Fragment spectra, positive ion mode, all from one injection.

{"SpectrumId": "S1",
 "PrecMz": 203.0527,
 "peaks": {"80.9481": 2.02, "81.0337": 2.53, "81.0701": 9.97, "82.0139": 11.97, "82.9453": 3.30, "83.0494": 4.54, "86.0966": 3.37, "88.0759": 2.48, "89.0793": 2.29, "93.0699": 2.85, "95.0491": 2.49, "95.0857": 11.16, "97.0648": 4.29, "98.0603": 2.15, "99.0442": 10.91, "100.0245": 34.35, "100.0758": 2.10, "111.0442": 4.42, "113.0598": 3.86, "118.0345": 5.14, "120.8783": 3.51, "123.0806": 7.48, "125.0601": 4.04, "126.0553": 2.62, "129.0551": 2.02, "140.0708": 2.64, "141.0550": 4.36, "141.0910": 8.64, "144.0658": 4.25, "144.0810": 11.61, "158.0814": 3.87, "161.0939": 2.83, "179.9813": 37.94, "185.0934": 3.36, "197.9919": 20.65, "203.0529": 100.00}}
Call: Ion formula probably C6H12NaO6+. This spectrum alone may not be enough to confirm it. Much of the strong signal is not assigned to this ion. tR 0.8 min.

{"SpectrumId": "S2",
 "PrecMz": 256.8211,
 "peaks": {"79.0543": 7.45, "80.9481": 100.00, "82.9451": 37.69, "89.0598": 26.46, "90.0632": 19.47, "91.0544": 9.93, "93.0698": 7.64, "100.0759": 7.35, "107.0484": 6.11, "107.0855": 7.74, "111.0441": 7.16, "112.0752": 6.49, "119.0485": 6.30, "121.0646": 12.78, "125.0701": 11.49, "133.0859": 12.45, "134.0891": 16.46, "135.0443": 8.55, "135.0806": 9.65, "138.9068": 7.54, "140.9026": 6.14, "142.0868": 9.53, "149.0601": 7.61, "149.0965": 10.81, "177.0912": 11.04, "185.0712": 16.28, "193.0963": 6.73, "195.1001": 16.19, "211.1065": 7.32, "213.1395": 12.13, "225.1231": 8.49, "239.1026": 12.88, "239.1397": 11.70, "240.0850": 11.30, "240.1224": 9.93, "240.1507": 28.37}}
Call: Likely inorganic or metal-containing ion. A better scan would help confirm this. tR 0.7 min.

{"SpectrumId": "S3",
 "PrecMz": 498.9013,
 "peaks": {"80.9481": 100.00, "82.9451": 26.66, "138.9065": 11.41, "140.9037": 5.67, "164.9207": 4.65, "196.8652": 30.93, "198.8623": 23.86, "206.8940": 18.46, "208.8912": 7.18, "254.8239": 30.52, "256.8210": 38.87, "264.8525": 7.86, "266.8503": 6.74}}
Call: Likely inorganic or metal-containing ion. tR 0.6 min.

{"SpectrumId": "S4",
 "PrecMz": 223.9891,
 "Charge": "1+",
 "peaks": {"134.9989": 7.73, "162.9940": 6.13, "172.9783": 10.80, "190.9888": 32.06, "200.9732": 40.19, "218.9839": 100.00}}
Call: Likely metal adduct ion. tR 0.6 min.

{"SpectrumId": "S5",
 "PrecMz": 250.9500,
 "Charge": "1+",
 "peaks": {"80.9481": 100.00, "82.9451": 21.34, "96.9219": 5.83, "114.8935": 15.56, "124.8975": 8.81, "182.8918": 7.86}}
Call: Likely inorganic or metal-containing ion. tR 0.6 min.

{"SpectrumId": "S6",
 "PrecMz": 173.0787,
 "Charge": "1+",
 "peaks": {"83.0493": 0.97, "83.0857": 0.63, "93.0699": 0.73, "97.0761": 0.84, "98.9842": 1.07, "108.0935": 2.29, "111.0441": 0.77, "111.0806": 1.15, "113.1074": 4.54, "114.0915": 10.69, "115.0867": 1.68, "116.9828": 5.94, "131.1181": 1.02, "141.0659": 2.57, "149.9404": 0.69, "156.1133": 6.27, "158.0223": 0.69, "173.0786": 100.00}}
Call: Small ions: 141.0659 C6H9N2O2+, 115.0867 C5H11N2O+, 97.0761 C5H9N2+. tR 0.7 min.

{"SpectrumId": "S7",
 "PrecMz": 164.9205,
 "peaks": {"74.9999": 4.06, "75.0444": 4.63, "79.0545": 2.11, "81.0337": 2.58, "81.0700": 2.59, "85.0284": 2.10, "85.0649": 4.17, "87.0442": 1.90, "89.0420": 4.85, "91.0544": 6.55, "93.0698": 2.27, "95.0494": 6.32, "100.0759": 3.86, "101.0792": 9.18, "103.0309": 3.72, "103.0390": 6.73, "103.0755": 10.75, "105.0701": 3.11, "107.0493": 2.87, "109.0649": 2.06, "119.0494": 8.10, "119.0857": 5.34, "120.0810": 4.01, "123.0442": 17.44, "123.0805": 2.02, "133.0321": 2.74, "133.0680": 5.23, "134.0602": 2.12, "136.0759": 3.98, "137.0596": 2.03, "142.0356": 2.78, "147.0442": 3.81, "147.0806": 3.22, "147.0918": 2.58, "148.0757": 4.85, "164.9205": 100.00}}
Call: Not annotated. tR 0.7 min.

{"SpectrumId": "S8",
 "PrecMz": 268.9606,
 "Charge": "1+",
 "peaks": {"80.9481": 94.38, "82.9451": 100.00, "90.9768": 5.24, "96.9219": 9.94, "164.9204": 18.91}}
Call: Likely inorganic or metal-containing ion. tR 0.6 min.

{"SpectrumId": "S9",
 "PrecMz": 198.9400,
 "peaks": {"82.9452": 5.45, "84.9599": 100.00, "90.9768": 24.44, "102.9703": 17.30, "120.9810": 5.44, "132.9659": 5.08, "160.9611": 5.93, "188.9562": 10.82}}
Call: Likely inorganic or metal-containing ion. tR 0.6 min.

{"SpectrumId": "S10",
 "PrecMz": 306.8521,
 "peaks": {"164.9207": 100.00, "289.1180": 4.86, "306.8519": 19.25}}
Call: Likely inorganic or metal-containing ion. tR 0.8 min.

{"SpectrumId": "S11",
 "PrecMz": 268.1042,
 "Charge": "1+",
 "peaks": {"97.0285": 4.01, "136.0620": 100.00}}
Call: Fragments: 136.0620 C5H6N5+, 97.0285 C5H5O2+. Likely Adenosine, Nc1ncnc2c1ncn2C1OC(CO)C(O)C1O (C10H13N5O4, [M+H]+). tR 0.8 min.
Possible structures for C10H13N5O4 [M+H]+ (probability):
Adenosine, Nc1ncnc2c1ncn2C1OC(CO)C(O)C1O: 0.81
none of these: 0.19

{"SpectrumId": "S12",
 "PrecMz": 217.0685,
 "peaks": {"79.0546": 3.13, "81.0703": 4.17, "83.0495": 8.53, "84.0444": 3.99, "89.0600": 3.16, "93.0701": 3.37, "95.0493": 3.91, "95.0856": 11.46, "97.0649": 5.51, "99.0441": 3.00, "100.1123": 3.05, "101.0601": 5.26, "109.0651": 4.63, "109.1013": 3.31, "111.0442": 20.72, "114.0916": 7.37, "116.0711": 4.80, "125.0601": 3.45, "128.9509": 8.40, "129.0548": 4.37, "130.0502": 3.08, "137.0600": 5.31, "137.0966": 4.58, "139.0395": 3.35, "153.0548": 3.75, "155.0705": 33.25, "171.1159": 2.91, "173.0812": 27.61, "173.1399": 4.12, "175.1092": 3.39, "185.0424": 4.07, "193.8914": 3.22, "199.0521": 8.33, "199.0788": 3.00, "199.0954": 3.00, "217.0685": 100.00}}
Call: Ion formula C7H14NaO6+; adduct and structure open. A better scan would help confirm this. tR 0.8 min.

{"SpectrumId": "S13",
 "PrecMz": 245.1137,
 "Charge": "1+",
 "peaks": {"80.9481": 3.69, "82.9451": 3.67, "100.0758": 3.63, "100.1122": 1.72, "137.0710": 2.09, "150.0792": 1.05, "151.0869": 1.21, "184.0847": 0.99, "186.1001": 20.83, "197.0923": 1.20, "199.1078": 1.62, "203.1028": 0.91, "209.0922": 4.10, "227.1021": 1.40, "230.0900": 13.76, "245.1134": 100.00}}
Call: Peaks explained: 209.0922 C10H13N2O3+, 137.0710 C7H9N2O+, 100.1122 C6H14N+, 100.0758 C5H10NO+. Likely Palythine, COC1=C(NCC(=O)O)CC(O)(CO)CC1=N (C10H16N2O5, [M+H]+). tR 0.7 min.
Possible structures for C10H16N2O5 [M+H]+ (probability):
Palythine, COC1=C(NCC(=O)O)CC(O)(CO)CC1=N: 0.77
none of these: 0.23

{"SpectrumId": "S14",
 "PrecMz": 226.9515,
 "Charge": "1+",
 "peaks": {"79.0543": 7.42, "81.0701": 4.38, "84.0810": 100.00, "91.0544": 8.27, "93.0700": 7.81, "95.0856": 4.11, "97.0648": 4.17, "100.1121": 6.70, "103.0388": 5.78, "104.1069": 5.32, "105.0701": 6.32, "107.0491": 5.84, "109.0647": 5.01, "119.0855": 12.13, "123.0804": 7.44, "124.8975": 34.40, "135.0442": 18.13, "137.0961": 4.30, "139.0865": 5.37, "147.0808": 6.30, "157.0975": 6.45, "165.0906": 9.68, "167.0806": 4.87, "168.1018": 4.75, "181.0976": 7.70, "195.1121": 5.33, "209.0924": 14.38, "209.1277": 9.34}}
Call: Likely inorganic or metal-containing ion. A better scan would help confirm this. tR 0.7 min.

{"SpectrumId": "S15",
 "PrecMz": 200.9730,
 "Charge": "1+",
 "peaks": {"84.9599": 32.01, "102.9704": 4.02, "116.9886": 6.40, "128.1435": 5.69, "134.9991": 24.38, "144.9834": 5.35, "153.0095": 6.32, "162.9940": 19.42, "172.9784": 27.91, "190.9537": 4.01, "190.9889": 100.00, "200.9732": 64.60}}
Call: Probably not a sample metabolite as such: calcium adduct ion, CaC8H3NO3+. tR 0.6 min.

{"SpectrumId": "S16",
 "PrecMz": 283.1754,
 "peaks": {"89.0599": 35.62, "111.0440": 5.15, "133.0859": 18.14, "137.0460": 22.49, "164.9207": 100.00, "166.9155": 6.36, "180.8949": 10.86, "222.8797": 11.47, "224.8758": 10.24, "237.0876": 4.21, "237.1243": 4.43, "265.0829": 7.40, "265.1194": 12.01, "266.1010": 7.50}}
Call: Fragment formulas: 133.0859 C6H13O3+, 111.0440 C6H7O2+, 89.0599 C4H9O2+. Ion formula probably C12H27O7+. tR 0.8 min.

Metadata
Source given for the study: Ocean Environmental Samples
MS platform: Q Exactive
Sample: method: Q Exactive
Project: 220420 EcoHABMBARI0421 EnvMetabOrbi
Tags: Ocean
